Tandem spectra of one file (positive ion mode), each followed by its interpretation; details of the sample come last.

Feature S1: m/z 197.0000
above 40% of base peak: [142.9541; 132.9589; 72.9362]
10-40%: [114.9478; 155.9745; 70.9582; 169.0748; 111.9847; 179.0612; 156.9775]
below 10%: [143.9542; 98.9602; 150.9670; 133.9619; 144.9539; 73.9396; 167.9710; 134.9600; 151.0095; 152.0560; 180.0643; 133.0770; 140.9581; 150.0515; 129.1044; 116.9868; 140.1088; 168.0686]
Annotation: Reads as inorganic or metal-containing ion. It comes off at 0.8 min.

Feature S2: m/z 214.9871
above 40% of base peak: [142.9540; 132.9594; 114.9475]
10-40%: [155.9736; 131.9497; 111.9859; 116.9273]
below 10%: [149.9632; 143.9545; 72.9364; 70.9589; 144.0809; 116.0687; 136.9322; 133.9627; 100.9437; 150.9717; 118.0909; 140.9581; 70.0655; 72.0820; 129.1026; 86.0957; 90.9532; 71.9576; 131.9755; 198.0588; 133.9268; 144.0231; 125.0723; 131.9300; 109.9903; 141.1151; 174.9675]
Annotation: Reads as inorganic or metal-containing ion. It comes off at 0.6 min.

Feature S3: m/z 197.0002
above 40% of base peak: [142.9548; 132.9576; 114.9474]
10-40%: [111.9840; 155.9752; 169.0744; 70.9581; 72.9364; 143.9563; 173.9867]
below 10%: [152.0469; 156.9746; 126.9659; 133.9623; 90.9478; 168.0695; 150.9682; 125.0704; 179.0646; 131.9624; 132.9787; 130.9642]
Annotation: Reads as inorganic or metal-containing ion. It comes off at 0.8 min.

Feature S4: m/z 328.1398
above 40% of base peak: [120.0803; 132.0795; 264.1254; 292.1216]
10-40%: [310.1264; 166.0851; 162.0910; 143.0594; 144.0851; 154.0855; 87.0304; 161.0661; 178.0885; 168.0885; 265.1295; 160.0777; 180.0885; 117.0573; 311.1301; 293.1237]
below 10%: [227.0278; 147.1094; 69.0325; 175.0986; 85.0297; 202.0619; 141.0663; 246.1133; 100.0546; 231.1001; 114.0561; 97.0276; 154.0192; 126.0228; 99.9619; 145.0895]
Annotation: Tentative composition C15H22NO7+. This scan alone may not settle the call. It comes off at 0.7 min.

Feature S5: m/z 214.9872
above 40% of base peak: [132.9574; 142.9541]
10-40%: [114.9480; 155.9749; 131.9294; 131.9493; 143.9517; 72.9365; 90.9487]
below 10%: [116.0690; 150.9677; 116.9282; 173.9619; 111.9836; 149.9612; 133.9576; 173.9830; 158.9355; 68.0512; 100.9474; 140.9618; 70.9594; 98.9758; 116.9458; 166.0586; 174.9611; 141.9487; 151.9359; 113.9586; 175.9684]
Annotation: Reads as inorganic or metal-containing ion. It comes off at 0.9 min.

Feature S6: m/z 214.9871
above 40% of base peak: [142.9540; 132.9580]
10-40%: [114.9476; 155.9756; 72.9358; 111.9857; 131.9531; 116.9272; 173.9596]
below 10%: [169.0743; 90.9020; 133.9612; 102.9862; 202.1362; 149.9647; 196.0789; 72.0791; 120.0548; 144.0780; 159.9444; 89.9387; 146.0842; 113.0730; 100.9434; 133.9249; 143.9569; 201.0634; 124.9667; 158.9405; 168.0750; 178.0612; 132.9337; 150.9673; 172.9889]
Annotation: Reads as inorganic or metal-containing ion. It comes off at 0.6 min.

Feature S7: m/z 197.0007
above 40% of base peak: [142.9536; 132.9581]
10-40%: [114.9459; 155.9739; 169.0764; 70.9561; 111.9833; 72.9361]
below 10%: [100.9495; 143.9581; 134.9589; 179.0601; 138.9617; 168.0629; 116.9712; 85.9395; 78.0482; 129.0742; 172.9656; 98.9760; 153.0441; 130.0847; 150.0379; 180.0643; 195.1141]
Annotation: Reads as inorganic or metal-containing ion. It comes off at 0.7 min.

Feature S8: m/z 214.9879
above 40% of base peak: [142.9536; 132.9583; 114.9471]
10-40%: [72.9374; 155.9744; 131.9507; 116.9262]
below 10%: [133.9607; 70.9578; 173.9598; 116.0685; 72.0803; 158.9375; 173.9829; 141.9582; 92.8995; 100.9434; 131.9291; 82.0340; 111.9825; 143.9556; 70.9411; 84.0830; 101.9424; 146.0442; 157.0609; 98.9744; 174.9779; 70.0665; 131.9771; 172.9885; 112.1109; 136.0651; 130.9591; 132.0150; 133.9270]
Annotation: Reads as inorganic or metal-containing ion. It comes off at 0.5 min.

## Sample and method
Organism: Pseudomonas aeruginosa
Mass spectrometer: impact
Study design: Pseudomonas aeruginosa PAO1 was grown statically for 72 h in nine artificial sputum media formulations and LB to compare secondary metabolite production. Each medium had growth wells and cell-free control wells. A follow-up compared SCFM1 with SCFM1 plus porcine gastric mucin.
Medium: Winstanley artificial sputum medium
Porcine gastric mucin % w/v: 0.5
Time: 72 h
Setting: static 24-well plate, 37 C
Strain: PAO1
Study: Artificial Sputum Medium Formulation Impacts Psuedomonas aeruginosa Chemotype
